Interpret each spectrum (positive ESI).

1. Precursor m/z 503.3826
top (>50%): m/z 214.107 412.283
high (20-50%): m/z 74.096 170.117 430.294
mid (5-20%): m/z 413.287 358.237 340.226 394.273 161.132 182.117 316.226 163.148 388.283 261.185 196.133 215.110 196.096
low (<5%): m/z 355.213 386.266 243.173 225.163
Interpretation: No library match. Formula candidates: C30H51N2O4+ (66% of fragment height). Low-mass fragments fit 170.117 C9H16NO2+, 163.148 C12H19+, 161.132 C12H17+, 74.096 C4H12N+. Observed at 6.4 min.

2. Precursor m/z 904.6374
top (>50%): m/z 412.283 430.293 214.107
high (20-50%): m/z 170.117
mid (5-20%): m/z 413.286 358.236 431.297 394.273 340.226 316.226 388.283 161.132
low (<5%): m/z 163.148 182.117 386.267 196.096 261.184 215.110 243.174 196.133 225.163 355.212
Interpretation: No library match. No formula scored well. Low-mass fragments fit 170.117 C9H16NO2+, 161.132 C12H17+. Observed at 6.4 min.

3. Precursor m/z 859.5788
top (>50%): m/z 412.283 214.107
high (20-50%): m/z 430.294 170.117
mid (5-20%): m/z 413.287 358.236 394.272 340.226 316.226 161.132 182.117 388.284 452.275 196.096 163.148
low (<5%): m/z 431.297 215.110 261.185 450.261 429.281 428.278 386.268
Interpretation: Tentative composition C52H79N2O8+. This ion alone may not settle the call. Estimated probability 0.83. Observed at 6.4 min.
Fragment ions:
m/z 161.132 C12H17+
m/z 163.148 C12H19+
m/z 170.117 C9H16NO2+
m/z 182.117 C10H16NO2+
m/z 196.096 C10H14NO3+
m/z 214.107 C10H16NO4+
m/z 261.185 C17H25O2+
m/z 316.226 C20H30NO2+
m/z 340.226 C22H30NO2+
m/z 358.236 C22H32NO3+
m/z 388.284 C24H38NO3+
m/z 394.272 C26H36NO2+
m/z 412.283 C26H38NO3+
m/z 430.294 C26H40NO4+

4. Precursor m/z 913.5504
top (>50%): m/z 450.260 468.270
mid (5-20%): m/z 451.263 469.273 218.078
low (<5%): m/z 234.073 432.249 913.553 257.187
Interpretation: Tentative composition C52H78N2NaO10+. Estimated probability 0.83. Observed at 6.4 min.
Fragment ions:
m/z 218.078 C10H13NNaO3+
m/z 450.260 C26H37NNaO4+
m/z 468.270 C26H39NNaO5+
m/z 913.553 C52H78N2NaO10+ (precursor)

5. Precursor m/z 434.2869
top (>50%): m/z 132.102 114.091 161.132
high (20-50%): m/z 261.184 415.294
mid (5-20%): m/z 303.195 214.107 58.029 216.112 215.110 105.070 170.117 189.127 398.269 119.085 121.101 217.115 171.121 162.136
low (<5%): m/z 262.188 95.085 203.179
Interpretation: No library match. No formula scored well. Low-mass fragments fit 170.117 C9H16NO2+, 161.132 C12H17+, 132.102 C6H14NO2+, 121.101 C9H13+, 119.085 C9H11+, 114.091 C6H12NO+, 105.070 C8H9+, 58.029 C2H4NO+. Observed at 6.4 min.

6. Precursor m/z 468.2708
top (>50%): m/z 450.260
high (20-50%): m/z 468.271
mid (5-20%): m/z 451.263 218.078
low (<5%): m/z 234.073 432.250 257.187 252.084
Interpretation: Likely formula C26H39NO5 ([M+Na]+, ion C26H39NNaO5+). Estimated probability 0.88. Observed at 6.5 min.
Fragment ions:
m/z 218.078 C10H13NNaO3+
m/z 234.073 C10H13NNaO4+
m/z 450.260 C26H37NNaO4+ (H2O lost)
m/z 468.271 C26H39NNaO5+ (precursor)

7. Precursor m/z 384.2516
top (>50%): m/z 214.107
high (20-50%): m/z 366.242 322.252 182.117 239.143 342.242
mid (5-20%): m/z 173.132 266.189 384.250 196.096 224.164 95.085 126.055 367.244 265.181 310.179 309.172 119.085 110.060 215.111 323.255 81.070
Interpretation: Tentative composition C24H34NO3+. Estimated probability 0.81. Observed at 6.5 min.
Fragment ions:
m/z 81.070 C6H9+
m/z 95.085 C7H11+
m/z 110.060 C6H8NO+
m/z 119.085 C9H11+
m/z 126.055 C6H8NO2+
m/z 173.132 C13H17+
m/z 182.117 C10H16NO2+
m/z 196.096 C10H14NO3+
m/z 224.164 C13H22NO2+
m/z 239.143 C17H19O+
m/z 266.189 C19H24N+
m/z 310.179 C20H24NO2+ (C4H10O lost)
m/z 322.252 C23H32N+ (CH2O3 lost)
m/z 342.242 C22H32NO2+ (C2H2O lost)
m/z 366.242 C24H32NO2+ (H2O lost)
m/z 384.250 C24H34NO3+ (precursor)

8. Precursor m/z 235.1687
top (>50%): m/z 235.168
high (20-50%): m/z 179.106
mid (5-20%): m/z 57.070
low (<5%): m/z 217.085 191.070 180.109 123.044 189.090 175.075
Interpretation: Likely 3,5-Ditert-butyl-4-hydroxybenzaldehyde, CC(C)(C)c1cc(C=O)cc(C(C)(C)C)c1O (C15H22O2, [M+H]+). Estimated probability 0.88. Observed at 6.5 min.
Candidates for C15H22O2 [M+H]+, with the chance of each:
3,5-Ditert-butyl-4-hydroxybenzaldehyde, CC(C)(C)c1cc(C=O)cc(C(C)(C)C)c1O: 0.88
3,5-Di-tert-butylsalicylaldehyde, CC(C)(C)c1cc(C=O)c(O)c(C(C)(C)C)c1: 0.06
not listed: 0.06
Fragment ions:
m/z 57.070 C4H9+ from *C(C)(C)C
m/z 123.044 C7H7O2+
m/z 179.106 C11H15O2+ from *c1cc(C=O)cc(C(C)(C)C)c1O
m/z 235.168 C15H23O2+ (precursor)

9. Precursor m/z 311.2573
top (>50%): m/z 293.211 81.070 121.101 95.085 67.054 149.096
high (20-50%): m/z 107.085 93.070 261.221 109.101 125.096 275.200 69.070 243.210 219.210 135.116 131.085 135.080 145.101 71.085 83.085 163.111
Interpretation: The ion is C19H35O3+. Estimated probability 1.00. Observed at 6.5 min.
Fragment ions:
m/z 67.054 C5H7+
m/z 69.070 C5H9+
m/z 71.085 C5H11+
m/z 81.070 C6H9+
m/z 83.085 C6H11+
m/z 93.070 C7H9+
m/z 95.085 C7H11+
m/z 107.085 C8H11+
m/z 109.101 C8H13+
m/z 121.101 C9H13+
m/z 125.096 C8H13O+
m/z 131.085 C10H11+
m/z 135.080 C9H11O+
m/z 135.116 C10H15+
m/z 145.101 C11H13+
m/z 149.096 C10H13O+
m/z 163.111 C11H15O+
m/z 219.210 C16H27+ (C3H8O3 lost)
m/z 243.210 C18H27+ (CH8O3 lost)
m/z 261.221 C18H29O+ (CH6O2 lost)

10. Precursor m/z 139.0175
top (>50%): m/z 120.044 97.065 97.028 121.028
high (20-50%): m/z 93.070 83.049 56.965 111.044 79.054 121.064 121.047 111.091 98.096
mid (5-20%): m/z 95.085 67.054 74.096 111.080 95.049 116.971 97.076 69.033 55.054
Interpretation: Likely calcium adduct ion: CaC4H7N2O+. A better scan would help confirm this. Estimated probability 0.77. Observed at 6.5 min.

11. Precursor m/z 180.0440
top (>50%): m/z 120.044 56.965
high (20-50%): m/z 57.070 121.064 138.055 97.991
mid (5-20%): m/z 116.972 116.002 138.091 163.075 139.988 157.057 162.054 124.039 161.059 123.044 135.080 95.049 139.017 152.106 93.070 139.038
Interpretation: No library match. No formula scored well. Low-mass fragments fit 57.070 C4H9+. Observed at 6.5 min.

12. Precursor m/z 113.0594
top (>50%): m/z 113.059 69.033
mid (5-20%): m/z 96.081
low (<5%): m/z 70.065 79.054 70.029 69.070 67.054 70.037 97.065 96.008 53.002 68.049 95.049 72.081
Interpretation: [M+H-H2O]+ of C6H10O3; best candidate, uncertain: (Hydroxyethyl)methacrylate, C=C(C)C(=O)OCCO. Estimated probability 0.67. Observed at 6.5 min.
Candidates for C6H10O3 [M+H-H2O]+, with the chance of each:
(Hydroxyethyl)methacrylate, C=C(C)C(=O)OCCO: 0.67
not listed: 0.33
Fragment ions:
m/z 69.033 C4H5O+ (C2H4O lost)
m/z 69.070 C5H9+ (CO2 lost)
m/z 113.059 C6H9O2+ (precursor)

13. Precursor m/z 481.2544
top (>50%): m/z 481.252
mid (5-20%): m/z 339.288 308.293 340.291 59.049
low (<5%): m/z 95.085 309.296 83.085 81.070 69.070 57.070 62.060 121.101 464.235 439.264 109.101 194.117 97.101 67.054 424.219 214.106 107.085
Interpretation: The ion is C27H38NaO6+. This ion alone may not settle the call. Observed at 6.5 min.

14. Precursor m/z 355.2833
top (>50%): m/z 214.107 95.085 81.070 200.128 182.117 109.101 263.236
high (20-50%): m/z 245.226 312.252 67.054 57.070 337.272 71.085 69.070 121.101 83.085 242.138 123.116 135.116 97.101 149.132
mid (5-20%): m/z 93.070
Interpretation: The ion is C21H39O4+. Estimated probability 1.00. Observed at 6.5 min.
Fragment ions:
m/z 57.070 C4H9+
m/z 67.054 C5H7+
m/z 69.070 C5H9+
m/z 71.085 C5H11+
m/z 81.070 C6H9+
m/z 83.085 C6H11+
m/z 93.070 C7H9+
m/z 95.085 C7H11+
m/z 97.101 C7H13+
m/z 109.101 C8H13+
m/z 121.101 C9H13+
m/z 123.116 C9H15+
m/z 135.116 C10H15+
m/z 149.132 C11H17+
m/z 245.226 C18H29+
m/z 263.236 C18H31O+ (C3H8O3 lost)
m/z 337.272 C21H37O3+ (H2O lost)

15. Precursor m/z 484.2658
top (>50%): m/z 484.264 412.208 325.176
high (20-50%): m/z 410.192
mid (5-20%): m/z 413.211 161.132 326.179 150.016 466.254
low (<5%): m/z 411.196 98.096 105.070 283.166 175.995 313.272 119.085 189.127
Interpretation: Tentative composition C26H39NNaO6+. This ion alone may not settle the call. Estimated probability 0.70. Observed at 6.6 min.
Fragment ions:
m/z 150.016 C5H5NNaO3+
m/z 161.132 C12H17+
m/z 325.176 C19H26NaO3+
m/z 410.192 C22H29NNaO5+ (C4H10O lost)
m/z 412.208 C22H31NNaO5+ (C4H8O lost)
m/z 466.254 C26H37NNaO5+ (H2O lost)
m/z 484.264 C26H39NNaO6+ (precursor)

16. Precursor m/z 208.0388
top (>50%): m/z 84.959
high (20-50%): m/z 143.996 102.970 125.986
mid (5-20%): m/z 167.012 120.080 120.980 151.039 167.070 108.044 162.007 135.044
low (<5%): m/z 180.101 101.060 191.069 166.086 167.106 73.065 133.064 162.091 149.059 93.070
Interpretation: Likely calcium adduct ion: CaC7H10N3O2+. Estimated probability 0.80. Observed at 6.6 min.

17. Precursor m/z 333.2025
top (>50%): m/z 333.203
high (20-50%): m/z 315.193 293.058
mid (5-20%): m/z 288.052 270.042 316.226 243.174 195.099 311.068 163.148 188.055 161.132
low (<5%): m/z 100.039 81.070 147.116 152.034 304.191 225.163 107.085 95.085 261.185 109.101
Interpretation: Likely formula C18H30O4 ([M+Na]+, ion C18H30NaO4+). Observed at 6.6 min.

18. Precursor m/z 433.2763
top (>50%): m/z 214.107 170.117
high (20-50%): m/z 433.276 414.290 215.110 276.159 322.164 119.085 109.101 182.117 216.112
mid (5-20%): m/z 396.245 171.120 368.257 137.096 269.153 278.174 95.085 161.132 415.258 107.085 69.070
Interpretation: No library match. No formula scored well. Low-mass fragments fit 170.117 C9H16NO2+, 161.132 C12H17+, 137.096 C9H13O+, 119.085 C9H11+, 109.101 C8H13+, 107.085 C8H11+, 95.085 C7H11+, 69.070 C5H9+. Observed at 6.6 min.

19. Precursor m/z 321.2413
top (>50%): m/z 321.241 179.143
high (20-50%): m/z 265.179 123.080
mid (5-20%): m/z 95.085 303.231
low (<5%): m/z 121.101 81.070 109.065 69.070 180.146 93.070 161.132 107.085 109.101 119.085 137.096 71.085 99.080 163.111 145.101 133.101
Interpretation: A weak lead: FA 20:4;O, C20H32O3, [M+H]+. Estimated probability 0.53. Observed at 6.6 min.
Fragment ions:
m/z 69.070 C5H9+
m/z 71.085 C5H11+
m/z 81.070 C6H9+
m/z 93.070 C7H9+
m/z 95.085 C7H11+
m/z 99.080 C6H11O+
m/z 107.085 C8H11+
m/z 109.065 C7H9O+
m/z 109.101 C8H13+
m/z 119.085 C9H11+
m/z 121.101 C9H13+
m/z 123.080 C8H11O+
m/z 133.101 C10H13+
m/z 137.096 C9H13O+
m/z 145.101 C11H13+
m/z 161.132 C12H17+
m/z 163.111 C11H15O+
m/z 179.143 C12H19O+
m/z 265.179 C16H25O3+ (C4H8 lost)
m/z 303.231 C20H31O2+ (H2O lost)
m/z 321.241 C20H33O3+ (precursor)

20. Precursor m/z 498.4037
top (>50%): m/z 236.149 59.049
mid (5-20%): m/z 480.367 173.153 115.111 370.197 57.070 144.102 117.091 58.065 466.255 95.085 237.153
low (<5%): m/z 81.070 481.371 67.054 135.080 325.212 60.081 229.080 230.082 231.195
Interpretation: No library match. No formula scored well. Low-mass fragments fit 173.153 C10H21O2+, 144.102 C7H14NO2+, 117.091 C6H13O2+, 115.111 C7H15O+, 95.085 C7H11+, 59.049 C3H7O+, 58.065 C3H8N+, 57.070 C4H9+. Observed at 6.6 min.

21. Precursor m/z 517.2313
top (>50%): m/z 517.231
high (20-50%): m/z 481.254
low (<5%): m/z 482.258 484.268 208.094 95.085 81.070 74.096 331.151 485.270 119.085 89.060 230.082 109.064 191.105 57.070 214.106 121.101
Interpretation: Likely formula C27H39ClO6 ([M+Na]+, ion C27H39ClNaO6+). Estimated probability 0.79. Observed at 6.6 min.
Fragment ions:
m/z 81.070 C6H9+
m/z 95.085 C7H11+
m/z 481.254 C27H38NaO6+ (HCl lost)
m/z 517.231 C27H39ClNaO6+ (precursor)

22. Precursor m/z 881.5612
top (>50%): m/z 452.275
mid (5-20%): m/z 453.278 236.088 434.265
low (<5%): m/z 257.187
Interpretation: [2M+Na]+ of C26H39NO4; a weak lead is Antibiotic PF 1052, CCC(C)C1C(=O)C(=C(O)C2C3C(C)CC(C)CC3C=CC2C2(C)OC2C)C(=O)N1C or something close to it. This ion alone may not settle the call. Estimated probability 0.53. Observed at 6.7 min.
Fragment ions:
m/z 236.088 C10H15NNaO4+
m/z 257.187 C16H26NaO+
m/z 434.265 C26H37NNaO3+
m/z 452.275 C26H39NNaO4+

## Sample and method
Sample origin: Alternaria
Acquired on: Q Exactive
Study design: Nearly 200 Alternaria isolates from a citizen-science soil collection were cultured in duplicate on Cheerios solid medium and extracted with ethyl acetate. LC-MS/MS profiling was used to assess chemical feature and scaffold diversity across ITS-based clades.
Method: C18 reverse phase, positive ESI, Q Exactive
Material: fungal culture extract
Time: 3 weeks
Extract: ethyl acetate
Title: Chemical and Genetic Fungal Diversity
Keywords: LCMS, ALTERNARIA
